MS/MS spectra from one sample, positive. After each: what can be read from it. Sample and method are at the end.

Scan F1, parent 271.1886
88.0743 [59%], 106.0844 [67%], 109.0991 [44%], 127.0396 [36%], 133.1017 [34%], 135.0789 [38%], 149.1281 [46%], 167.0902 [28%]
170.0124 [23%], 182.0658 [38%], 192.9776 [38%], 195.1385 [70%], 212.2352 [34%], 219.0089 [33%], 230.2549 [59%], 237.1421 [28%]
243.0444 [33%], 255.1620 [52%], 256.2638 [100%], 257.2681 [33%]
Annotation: No formula scored well. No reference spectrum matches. RT 203 s.

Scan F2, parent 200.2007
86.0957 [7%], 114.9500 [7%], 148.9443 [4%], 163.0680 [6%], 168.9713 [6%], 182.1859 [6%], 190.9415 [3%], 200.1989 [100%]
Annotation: C12H26NO+; most likely C12H25NO as [M+H]+. No structure assigned. RT 322 s.

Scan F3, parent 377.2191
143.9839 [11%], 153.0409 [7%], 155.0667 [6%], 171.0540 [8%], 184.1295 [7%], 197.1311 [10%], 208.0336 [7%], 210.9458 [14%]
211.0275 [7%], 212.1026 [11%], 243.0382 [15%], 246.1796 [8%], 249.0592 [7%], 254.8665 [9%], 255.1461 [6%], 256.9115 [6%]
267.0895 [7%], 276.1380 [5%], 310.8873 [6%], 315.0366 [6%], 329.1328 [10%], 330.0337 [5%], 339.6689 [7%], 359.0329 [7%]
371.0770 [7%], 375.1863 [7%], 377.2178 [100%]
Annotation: Ion formula probably C22H30N2NaO2+. Another ion of the same compound would help confirm this. RT 213 s.

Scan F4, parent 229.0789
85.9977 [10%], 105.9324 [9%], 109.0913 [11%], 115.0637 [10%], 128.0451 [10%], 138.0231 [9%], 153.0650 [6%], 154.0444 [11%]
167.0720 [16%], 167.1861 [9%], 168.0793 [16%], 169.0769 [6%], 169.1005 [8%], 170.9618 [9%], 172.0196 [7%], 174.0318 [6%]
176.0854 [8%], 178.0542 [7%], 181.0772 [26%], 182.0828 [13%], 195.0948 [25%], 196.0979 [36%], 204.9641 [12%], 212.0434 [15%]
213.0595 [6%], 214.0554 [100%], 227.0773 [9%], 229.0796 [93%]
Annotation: C13H13N2S+; most likely C13H12N2S as [M+H]+. No structure assigned. RT 211 s.
Peak formulas, by exact mass: 167.0720 = C12H9N+• | 168.0793 = C12H10N+ loss of CH3NS | 169.1005 = C13H13+ loss of N2S | 182.0828 = C12H10N2+• | 196.0979 = C13H12N2+• | 214.0554 = C12H10N2S+•
Candidates for C13H12N2S [M+H]+, with the chance of each: 12% 10-methyl-3-phenothiazinamine, CN1c2ccccc2Sc2cc(N)ccc21 | 7% 4-isothiocyanato-N,N-dimethylnaphthalen-1-amine, CN(C)c1ccc(N=C=S)c2ccccc12 | 3% 1-methyl-4-methylthio-beta-carboline, CSc1cnc(C)c2[nH]c3ccccc3c12 | 78% other

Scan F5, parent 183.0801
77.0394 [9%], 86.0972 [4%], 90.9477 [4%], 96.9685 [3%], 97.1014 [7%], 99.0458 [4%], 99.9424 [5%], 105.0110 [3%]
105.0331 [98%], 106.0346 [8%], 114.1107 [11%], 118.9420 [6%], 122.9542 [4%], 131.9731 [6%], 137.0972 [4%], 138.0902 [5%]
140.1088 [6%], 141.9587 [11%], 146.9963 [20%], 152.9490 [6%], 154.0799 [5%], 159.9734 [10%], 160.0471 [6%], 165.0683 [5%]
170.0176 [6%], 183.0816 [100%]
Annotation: Neutral losses: C6H6 to 105.0331. Ranked ion formulas (unconfirmed): C13H11O+ 0.53. Assuming C13H11O+: assigned ions: 165.0683 C13H9+, 105.0331 C7H5O+, 77.0394 C6H5+. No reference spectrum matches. RT 229 s.

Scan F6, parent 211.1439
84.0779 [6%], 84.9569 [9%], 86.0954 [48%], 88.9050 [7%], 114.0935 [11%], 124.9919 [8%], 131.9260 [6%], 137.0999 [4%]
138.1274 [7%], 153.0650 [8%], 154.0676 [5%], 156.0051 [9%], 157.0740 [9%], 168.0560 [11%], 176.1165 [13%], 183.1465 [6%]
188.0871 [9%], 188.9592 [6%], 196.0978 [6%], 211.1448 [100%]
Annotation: C11H19N2O2+; most likely C11H18N2O2 as [M+H]+. No structure assigned. RT 269 s.

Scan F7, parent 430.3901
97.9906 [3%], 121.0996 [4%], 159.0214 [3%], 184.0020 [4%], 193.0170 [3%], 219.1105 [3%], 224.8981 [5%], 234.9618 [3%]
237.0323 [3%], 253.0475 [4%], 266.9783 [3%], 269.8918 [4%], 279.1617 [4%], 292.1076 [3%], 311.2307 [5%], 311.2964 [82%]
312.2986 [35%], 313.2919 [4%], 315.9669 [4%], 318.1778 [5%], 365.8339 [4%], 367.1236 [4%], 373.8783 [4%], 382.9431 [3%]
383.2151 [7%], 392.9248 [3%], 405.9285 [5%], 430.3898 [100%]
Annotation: Composition C25H52NO4+; not identified further. A better scan would help confirm this. RT 321 s.

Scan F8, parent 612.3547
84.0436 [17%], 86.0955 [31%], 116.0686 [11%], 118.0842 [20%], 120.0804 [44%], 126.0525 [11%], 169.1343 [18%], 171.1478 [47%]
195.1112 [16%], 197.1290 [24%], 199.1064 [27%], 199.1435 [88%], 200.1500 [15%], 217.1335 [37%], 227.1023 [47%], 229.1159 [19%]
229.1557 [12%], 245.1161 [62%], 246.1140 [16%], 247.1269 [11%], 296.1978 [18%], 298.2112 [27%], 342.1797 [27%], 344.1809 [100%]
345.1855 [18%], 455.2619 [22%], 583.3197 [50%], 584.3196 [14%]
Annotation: Neutral losses: C2H4 to 584.3196. By mass alone: 169.1343 C9H17N2O+, 86.0955 C5H12N+, 84.0436 C4H6NO+. Possible markers: 86.0955 (leucine or isoleucine immonium), 84.0436 (glutamate or glutamine fragment). No formula scored well. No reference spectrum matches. RT 171 s.

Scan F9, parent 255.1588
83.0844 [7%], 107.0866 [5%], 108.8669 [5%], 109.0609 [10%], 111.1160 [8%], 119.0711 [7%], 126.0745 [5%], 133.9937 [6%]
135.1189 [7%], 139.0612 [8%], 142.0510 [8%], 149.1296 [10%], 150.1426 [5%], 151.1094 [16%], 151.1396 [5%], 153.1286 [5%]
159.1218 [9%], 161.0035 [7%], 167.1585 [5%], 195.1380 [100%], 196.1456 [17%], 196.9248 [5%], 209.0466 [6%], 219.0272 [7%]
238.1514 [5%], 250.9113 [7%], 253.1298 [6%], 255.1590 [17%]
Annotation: C14H23O4+; most likely C14H22O4 as [M+H]+. No structure assigned. RT 202 s.
Peak formulas, by exact mass: 83.0844 = C6H11+ loss of C8H12O4 | 111.1160 = C8H15+ loss of C6H8O4 | 119.0711 = C5H11O3+ loss of C9H12O | 195.1380 = C12H19O2+ loss of C2H4O2 | 255.1590 = precursor

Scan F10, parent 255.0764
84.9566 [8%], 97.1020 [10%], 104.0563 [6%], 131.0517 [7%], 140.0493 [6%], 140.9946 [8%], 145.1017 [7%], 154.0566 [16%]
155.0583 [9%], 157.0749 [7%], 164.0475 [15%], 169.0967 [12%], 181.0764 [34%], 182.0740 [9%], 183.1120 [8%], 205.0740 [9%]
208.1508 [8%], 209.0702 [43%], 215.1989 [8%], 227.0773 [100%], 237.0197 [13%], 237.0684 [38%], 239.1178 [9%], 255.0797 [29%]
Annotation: C14H11N2O3+; most likely C14H10N2O3 as [M+H]+. No structure assigned. RT 188 s.

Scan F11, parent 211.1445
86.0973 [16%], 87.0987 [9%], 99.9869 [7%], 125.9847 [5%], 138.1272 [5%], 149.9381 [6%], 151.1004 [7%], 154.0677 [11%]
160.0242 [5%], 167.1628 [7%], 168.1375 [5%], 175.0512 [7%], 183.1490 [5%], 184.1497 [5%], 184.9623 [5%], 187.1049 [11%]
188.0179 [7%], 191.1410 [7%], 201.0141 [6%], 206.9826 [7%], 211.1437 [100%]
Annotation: C11H19N2O2+; most likely C11H18N2O2 as [M+H]+. No structure assigned. RT 299 s.

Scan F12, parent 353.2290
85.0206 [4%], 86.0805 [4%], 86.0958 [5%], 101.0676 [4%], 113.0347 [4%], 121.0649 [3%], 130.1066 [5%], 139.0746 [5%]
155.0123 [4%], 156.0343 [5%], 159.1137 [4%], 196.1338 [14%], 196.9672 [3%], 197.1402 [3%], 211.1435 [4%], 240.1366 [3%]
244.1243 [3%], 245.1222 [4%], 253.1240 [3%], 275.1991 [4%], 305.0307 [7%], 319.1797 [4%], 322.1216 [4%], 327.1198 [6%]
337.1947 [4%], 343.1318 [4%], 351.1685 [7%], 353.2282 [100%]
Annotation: By mass alone: 86.0958 C5H12N+. Possible markers: 86.0958 (leucine or isoleucine immonium). No formula scored well. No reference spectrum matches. RT 189 s.

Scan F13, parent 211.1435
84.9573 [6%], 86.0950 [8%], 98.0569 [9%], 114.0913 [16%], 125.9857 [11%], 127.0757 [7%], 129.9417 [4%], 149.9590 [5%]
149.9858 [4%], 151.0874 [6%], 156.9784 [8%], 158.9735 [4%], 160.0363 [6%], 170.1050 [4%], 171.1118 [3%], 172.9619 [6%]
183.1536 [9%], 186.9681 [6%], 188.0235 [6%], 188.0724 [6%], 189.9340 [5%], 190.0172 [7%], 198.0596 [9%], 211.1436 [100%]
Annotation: Tentatively Cyclo(proline-leucine), CC(C)CC1NC(=O)C2CCCN2C1=O or a related isomer (C11H18N2O2, [M+H]+). RT 209 s.

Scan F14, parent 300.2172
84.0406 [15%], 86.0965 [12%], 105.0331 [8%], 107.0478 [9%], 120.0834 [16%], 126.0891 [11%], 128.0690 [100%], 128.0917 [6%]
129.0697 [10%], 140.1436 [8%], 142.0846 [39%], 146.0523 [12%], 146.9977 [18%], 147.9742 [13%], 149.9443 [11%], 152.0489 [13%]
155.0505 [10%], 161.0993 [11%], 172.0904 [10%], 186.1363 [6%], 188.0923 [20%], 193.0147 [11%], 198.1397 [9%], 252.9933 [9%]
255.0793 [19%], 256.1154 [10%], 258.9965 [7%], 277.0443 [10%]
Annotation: By mass alone: 140.1436 C9H18N+, 86.0965 C5H12N+. Ranked ion formulas (unconfirmed): C16H30NO4+ 0.27. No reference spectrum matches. RT 185 s.

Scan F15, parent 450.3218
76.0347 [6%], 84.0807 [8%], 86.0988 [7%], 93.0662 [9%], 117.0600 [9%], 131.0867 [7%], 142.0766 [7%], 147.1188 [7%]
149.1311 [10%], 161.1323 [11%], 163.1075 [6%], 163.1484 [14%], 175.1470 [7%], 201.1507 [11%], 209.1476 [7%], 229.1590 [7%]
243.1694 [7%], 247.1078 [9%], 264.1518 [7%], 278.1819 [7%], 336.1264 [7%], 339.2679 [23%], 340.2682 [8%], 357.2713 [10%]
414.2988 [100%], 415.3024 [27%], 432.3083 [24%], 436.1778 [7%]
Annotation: C26H44NO5+; most likely C26H43NO5 as [M+H]+. No structure assigned. Likely class: Steroids and steroid derivatives. RT 194 s.
Peak formulas, by exact mass: 84.0807 = C5H10N+ | 149.1311 = C11H17+ | 161.1323 = C12H17+ | 163.1484 = C12H19+ | 175.1470 = C13H19+ | 201.1507 = C14H19N+• | 229.1590 = C16H21O+ | 339.2679 = C24H35O+ loss of C2H9NO4 | 414.2988 = C26H40NO3+ loss of 2 H2O | 432.3083 = C26H42NO4+ loss of H2O
Candidates for C26H43NO5 [M+H]+, with the chance of each: 25% glycodeoxycholic acid, CC(CCC(=O)NCC(=O)O)C1CCC2C3CCC4CC(O)CCC4(C)C3CC(O)C12C | 3% Glycohyodeoxycholic acid, CC(CCC(=O)NCC(=O)O)C1CCC2C3CC(O)C4CC(O)CCC4(C)C3CCC12C | 72% other

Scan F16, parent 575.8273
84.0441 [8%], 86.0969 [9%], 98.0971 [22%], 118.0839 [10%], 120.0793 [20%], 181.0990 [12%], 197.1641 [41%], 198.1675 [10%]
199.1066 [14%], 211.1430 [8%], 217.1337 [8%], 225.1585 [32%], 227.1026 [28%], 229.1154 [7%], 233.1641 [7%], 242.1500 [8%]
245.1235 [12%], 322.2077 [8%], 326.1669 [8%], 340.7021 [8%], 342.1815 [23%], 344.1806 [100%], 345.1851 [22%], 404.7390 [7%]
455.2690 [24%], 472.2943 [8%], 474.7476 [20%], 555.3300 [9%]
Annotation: By mass alone: 98.0971 C6H12N+, 86.0969 C5H12N+, 84.0441 C4H6NO+. No formula scored well. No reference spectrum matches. RT 182 s.

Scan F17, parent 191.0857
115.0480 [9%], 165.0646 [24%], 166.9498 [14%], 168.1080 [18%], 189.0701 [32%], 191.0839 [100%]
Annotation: Ion formula probably C15H11+. RT 273 s.

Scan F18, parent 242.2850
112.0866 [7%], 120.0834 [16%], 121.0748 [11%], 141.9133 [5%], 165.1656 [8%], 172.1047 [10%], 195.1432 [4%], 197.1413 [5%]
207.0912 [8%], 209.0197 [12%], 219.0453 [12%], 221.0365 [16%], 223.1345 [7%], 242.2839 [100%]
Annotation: Ion formula probably C16H36N+. A better scan would help confirm this. RT 271 s.

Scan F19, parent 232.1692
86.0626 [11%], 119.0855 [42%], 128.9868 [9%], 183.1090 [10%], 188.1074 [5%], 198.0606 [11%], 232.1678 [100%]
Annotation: C15H22NO+; most likely C15H21NO as [M+H]+. No structure assigned. RT 222 s.
Peak formulas, by exact mass: 119.0855 = C9H11+ loss of C6H11NO | 188.1074 = C12H14NO+ loss of C3H8 | 232.1678 = precursor

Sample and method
Study organism: Homo sapiens
Acquired on: maXis
Preparation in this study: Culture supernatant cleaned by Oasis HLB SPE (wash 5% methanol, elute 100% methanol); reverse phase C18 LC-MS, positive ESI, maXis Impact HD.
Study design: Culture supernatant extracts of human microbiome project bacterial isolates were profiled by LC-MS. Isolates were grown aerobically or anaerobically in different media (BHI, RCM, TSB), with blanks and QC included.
This injection: method: C18 reverse phase, positive ESI, maXis Impact HD; setting: aerobic; extract: SPE, 100% methanol elution; material: culture supernatant; strain: Klebsiella oxytoca MIT 10-5244; medium: reinforced clostridial medium
Data set: HMP cultures full set
